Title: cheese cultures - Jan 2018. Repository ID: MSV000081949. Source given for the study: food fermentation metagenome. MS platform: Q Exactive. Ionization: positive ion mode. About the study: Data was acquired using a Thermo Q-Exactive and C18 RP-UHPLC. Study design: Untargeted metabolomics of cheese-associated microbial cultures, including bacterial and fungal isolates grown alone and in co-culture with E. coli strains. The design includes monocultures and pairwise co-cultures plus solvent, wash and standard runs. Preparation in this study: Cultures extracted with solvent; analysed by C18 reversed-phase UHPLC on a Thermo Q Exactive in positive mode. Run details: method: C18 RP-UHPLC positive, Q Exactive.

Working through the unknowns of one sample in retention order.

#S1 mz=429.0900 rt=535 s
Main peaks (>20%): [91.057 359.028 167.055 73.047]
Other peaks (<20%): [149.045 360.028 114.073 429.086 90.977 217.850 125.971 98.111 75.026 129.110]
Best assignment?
Likely siloxane background ion.

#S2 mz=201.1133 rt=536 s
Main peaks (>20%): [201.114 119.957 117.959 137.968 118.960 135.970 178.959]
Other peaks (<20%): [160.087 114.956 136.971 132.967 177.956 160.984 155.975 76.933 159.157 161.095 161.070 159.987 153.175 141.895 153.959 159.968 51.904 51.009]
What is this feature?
Likely inorganic or metal-containing ion.

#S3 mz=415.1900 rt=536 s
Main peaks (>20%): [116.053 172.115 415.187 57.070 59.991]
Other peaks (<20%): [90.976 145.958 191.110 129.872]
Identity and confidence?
Formula candidates: C19H31N2O6S+, score 0.26. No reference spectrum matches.

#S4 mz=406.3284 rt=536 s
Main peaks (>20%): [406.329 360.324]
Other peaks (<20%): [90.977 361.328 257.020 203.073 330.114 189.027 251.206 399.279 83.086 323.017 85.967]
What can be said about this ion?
Tentative composition C23H45NNaO3+. A better scan would help confirm this.
Peak assignments: 406.329 C23H45NNaO3+ precursor; 360.324 C22H43NNaO+ (CH2O2 lost); 83.086 C6H11+
Structure candidates for C23H45NO3 [M+Na]+, most likely first: Serinolamide A, CCCCCCCCCCCCCC=CCCC(=O)N(C)C(CO)COC (0.14); 11-(dodecanoylamino)undecanoic acid, CCCCCCCCCCCC(=O)NCCCCCCCCCCC(=O)O (0.03); other (0.83)

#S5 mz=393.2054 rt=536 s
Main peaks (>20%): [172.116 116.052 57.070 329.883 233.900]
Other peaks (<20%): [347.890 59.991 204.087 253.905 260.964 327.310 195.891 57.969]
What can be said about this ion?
Tentative composition C18H37N2OS3+. A better scan would help confirm this.
Peak assignments: 204.087 C9H18NS2+ (C9H19NOS lost); 172.116 C9H18NS+; 116.052 C5H10NS+; 59.991 CH2NS+; 57.070 C4H9+

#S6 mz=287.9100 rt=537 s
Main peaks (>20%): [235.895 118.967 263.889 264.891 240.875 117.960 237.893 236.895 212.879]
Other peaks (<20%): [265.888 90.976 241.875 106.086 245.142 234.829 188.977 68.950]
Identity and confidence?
Likely inorganic or metal-containing ion.

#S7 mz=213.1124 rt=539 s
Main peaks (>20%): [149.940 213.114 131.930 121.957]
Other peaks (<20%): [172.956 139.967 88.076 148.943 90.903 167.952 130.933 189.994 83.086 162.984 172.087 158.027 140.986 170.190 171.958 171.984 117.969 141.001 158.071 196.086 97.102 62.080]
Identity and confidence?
Likely inorganic or metal-containing ion. A better scan would help confirm this.

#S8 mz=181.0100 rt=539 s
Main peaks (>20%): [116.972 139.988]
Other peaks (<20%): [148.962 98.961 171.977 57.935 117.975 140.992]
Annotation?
Likely inorganic or metal-containing ion.

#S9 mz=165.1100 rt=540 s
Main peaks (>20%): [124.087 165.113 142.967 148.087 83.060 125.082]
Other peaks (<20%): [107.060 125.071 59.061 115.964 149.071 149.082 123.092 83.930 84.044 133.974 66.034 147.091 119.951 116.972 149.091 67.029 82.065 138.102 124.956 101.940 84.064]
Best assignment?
No confident formula. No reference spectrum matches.

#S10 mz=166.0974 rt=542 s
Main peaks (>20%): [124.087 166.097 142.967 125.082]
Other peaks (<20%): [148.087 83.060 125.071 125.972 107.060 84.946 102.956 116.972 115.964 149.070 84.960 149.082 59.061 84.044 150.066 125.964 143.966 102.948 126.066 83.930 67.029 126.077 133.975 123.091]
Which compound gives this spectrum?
Likely formula C8H11N3O ([M+H]+, ion C8H12N3O+).
Peak assignments: 166.097 C8H12N3O+ precursor; 150.066 C7H8N3O+ (CH4 lost); 149.070 C8H9N2O+ (NH3 lost); 148.087 C8H10N3+ (H2O lost); 125.071 C6H9N2O+ (C2H3N lost); 124.087 C6H10N3+ (C2H2O lost); 107.060 C6H7N2+ (C2H5NO lost); 84.044 C4H6NO+ (C4H6N2 lost); 83.060 C4H7N2+ (C4H5NO lost); 59.061 C2H7N2+ (C6H5NO lost)

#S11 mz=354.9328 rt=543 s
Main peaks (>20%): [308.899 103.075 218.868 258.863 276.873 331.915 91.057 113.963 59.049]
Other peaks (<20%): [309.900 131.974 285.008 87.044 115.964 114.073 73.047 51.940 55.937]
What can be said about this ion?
Likely inorganic or metal-containing ion.

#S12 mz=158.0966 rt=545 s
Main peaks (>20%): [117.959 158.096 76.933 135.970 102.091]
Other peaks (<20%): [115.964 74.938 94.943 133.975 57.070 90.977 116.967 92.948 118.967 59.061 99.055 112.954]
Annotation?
Likely inorganic or metal-containing ion.

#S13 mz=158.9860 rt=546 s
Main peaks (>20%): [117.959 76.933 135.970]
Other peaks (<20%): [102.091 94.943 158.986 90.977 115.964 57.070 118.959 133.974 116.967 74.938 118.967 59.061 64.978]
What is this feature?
Likely inorganic or metal-containing ion.

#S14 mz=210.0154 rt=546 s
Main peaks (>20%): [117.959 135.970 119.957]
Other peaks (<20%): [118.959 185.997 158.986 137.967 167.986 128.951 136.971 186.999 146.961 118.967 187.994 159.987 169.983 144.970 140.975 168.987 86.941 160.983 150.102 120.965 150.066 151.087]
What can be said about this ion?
Likely inorganic or metal-containing ion.

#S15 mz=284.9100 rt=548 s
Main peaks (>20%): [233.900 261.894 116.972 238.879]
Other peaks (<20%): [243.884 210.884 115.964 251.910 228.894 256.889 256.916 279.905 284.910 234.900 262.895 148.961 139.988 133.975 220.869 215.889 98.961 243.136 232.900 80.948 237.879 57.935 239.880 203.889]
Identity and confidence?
Likely inorganic or metal-containing ion.

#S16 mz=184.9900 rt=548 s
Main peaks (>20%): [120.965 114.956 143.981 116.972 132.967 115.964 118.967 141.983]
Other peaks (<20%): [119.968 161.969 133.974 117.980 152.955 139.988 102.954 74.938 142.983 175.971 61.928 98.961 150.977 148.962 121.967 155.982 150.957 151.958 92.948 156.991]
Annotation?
Likely inorganic or metal-containing ion.

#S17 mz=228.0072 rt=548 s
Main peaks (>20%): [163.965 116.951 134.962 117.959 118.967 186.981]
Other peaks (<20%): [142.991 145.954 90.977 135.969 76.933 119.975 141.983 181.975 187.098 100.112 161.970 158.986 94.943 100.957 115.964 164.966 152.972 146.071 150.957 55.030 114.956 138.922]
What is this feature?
Likely inorganic or metal-containing ion.

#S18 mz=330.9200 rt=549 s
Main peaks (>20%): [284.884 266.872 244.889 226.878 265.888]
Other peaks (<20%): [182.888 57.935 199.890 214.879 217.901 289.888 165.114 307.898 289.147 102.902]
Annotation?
Likely inorganic or metal-containing ion.

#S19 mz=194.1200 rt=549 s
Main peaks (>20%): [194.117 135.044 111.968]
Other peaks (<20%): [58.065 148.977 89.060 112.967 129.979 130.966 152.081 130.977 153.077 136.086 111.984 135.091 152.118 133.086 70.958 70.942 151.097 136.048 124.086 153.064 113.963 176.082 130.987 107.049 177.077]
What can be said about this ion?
Likely formula C11H15NO2 ([M+H]+, ion C11H16NO2+).
Peak assignments: 194.117 C11H16NO2+ precursor; 135.044 C8H7O2+ (C3H9N lost); 107.049 C7H7O+ (C4H9NO lost); 58.065 C3H8N+ (C8H8O2 lost)
